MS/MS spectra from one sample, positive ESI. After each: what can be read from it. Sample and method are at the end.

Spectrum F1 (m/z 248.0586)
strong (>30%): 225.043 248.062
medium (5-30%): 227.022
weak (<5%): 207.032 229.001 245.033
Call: Reads as siloxane background ion. Estimated probability 0.95. RT 17.4 min.

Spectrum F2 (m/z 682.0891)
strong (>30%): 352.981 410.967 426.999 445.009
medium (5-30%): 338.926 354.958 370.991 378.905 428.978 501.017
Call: Formula candidates: C19H30N3O20P2+ 0.12. RT 17.4 min.

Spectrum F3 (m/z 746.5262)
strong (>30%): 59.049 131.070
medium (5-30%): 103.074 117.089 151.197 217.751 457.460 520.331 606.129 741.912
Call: Low-mass fragments fit 131.070 C6H11O3+, 59.049 C3H7O+. RT 17.5 min.

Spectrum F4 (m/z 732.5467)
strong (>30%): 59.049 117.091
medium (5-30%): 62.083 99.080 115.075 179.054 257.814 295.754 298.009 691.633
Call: [M+NH4]+ of C36H74O13, probably PPG (12), CC(O)COC(C)COC(C)COC(C)COC(C)COC(C)COC(C)COC(C)COC(C)COC(C)COC(C)COC(C)CO. Likely class: Organooxygen compounds. Estimated probability 0.83. RT 17.8 min.
Peak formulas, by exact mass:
- 179.054 C6H11O6+
- 117.091 C6H13O2+
- 115.075 C6H11O2+
- 99.080 C6H11O+
- 59.049 C3H7O+
Chance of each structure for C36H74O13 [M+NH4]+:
- PPG (12), CC(O)COC(C)COC(C)COC(C)COC(C)COC(C)COC(C)COC(C)COC(C)COC(C)COC(C)COC(C)CO, p=0.83
- not listed, p=0.17

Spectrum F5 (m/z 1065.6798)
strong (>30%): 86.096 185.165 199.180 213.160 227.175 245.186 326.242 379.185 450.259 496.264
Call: Best ion formula, uncertain: C53H93N8O14+. Estimated probability 0.54. RT 18.3 min.
Peak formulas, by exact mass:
- 379.185 C19H27N2O6+
- 326.242 C17H32N3O3+
- 245.186 C12H25N2O3+
- 227.175 C12H23N2O2+
- 213.160 C11H21N2O2+
- 199.180 C11H23N2O+
- 185.165 C10H21N2O+
- 86.096 C5H12N+

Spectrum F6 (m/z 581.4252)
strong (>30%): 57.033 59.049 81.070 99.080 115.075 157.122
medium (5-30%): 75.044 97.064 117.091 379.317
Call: C30H61O10+; most likely C30H60O10 as [M+H]+. No structure assigned. Likely class: Organooxygen compounds. Estimated probability 0.72. RT 18.5 min.
Peak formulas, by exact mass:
- 157.122 C9H17O2+
- 117.091 C6H13O2+
- 115.075 C6H11O2+
- 99.080 C6H11O+
- 97.064 C6H9O+
- 81.070 C6H9+
- 75.044 C3H7O2+
- 59.049 C3H7O+
- 57.033 C3H5O+
Chance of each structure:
- C=CCOCC(C)OCC(C)OCC(C)OCC(C)OCC(C)OCC(C)OCC(C)OCC(C)OCC(C)O as [M+H]+ (in silico), p=0.09
- PPG (10), CC(O)COC(C)COC(C)COC(C)COC(C)COC(C)COC(C)COC(C)COC(C)COC(C)CO as [M+H-H2O]+, p=0.09
- C=CCOC(C)COC(C)COC(C)COC(C)COC(C)COC(C)COC(C)COC(C)COC(C)CO as [M+H]+ (in silico), p=0.05
- C=CCOCC(C)OCC(C)OCC(C)OCC(C)O as [2M+H]+, p=0.05
- not listed, p=0.72

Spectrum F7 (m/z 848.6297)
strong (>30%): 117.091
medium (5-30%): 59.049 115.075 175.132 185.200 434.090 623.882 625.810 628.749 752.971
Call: [M+NH4]+ of C42H86O15; best candidate, uncertain: CC(O)COC(C)COC(C)COC(C)COC(C)COC(C)COC(C)COC(C)COC(C)COC(C)COC(C)COC(C)COC(C)COC(C)CO. Likely class: Organooxygen compounds. Estimated probability 0.66. RT 18.7 min.
Peak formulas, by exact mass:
- 175.132 C9H19O3+
- 117.091 C6H13O2+
- 115.075 C6H11O2+
- 59.049 C3H7O+
Chance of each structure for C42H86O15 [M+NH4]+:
- CC(O)COC(C)COC(C)COC(C)COC(C)COC(C)COC(C)COC(C)COC(C)COC(C)COC(C)COC(C)COC(C)COC(C)CO, p=0.66
- not listed, p=0.34

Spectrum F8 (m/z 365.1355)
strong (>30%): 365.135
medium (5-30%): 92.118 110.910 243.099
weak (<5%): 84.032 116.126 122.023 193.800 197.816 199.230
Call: Best ion formula, uncertain: C20H22NaO5+. A better scan would help confirm this. RT 19.0 min.

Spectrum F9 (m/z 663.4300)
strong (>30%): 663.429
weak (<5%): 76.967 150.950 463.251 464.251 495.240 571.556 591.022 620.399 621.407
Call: Best ion formula, uncertain: C32H64NaO12+. This ion alone may not settle the call. RT 19.1 min.

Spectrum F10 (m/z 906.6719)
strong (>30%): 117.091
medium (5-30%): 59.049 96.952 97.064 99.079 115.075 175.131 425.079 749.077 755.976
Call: Best ion formula, uncertain: C45H96NO16+. Estimated probability 0.61. RT 19.3 min.
Peak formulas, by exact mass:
- 117.091 C6H13O2+
- 115.075 C6H11O2+
- 99.079 C6H11O+
- 97.064 C6H9O+
- 59.049 C3H7O+
Chance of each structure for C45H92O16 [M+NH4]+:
- CC(O)COC(C)COC(C)COC(C)COC(C)COC(C)COC(C)COC(C)COC(C)COC(C)COC(C)COC(C)COC(C)COC(C)COC(C)CO, p=0.15
- not listed, p=0.85

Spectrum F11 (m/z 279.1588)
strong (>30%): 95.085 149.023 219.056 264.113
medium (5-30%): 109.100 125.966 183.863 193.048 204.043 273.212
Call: C16H23O4+; most likely C16H22O4 as [M+H]+. No structure assigned. RT 19.3 min.

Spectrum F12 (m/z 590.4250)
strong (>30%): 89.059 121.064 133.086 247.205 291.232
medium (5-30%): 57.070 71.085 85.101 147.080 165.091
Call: [M+NH4]+ of C31H56O9; a weak lead is CCCCCCCCCc1ccc(OCCOCCOCCOCCOCCOCCOCCOCCO)cc1 or something close to it. Likely class: Phenol ethers. Estimated probability 0.53. RT 19.4 min.
Peak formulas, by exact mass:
- 291.232 C19H31O2+
- 247.205 C17H27O+
- 165.091 C10H13O2+
- 147.080 C10H11O+
- 121.064 C8H9O+
- 85.101 C6H13+
- 71.085 C5H11+
- 57.070 C4H9+
Chance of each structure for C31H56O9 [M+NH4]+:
- CCCCCCCCCc1ccc(OCCOCCOCCOCCOCCOCCOCCOCCO)cc1, p=0.42
- CCCCCCC(C)(C)c1ccc(OCCOCCOCCOCCOCCOCCOCCOCCO)cc1, p=0.07
- CCC(C)CCC(CC)c1ccc(OCCOCCOCCOCCOCCOCCOCCOCCO)cc1, p=0.03
- not listed, p=0.48

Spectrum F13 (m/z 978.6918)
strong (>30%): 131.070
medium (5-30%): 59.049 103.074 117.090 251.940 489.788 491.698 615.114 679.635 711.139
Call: Low-mass fragments fit 131.070 C6H11O3+, 59.049 C3H7O+. RT 19.5 min.

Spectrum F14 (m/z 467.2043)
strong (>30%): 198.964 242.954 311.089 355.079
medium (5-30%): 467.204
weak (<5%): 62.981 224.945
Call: Formula candidates: C19H35N2O9S+ 0.17. RT 19.8 min.

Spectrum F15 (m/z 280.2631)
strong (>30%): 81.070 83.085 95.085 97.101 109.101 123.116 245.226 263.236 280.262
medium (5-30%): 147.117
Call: Likely the lipid FA 18:2 amide (C18H33NO, [M+H]+). Estimated probability 0.78. RT 20.0 min.
Peak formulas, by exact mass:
- 280.262 C18H34NO+ precursor
- 263.236 C18H31O+ (NH3 lost)
- 245.226 C18H29+ (H2O + NH3 lost)
- 147.117 C11H15+ (C7H19NO lost)
- 123.116 C9H15+ (C9H19NO lost)
- 109.101 C8H13+ (C10H21NO lost)
- 97.101 C7H13+ (C11H21NO lost)
- 95.085 C7H11+ (C11H23NO lost)
- 83.085 C6H11+ (C12H23NO lost)
- 81.070 C6H9+ (C12H25NO lost)

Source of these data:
Source given for the study: environmental samples
Instrument: Q Exactive
Study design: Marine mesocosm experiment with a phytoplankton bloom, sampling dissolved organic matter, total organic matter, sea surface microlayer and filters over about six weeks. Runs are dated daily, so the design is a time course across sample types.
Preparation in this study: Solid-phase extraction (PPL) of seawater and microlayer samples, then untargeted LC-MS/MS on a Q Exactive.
Setting: seaspray mesocosm
Extract: solid-phase extraction (PPL)
Material: sea surface microlayer
Title: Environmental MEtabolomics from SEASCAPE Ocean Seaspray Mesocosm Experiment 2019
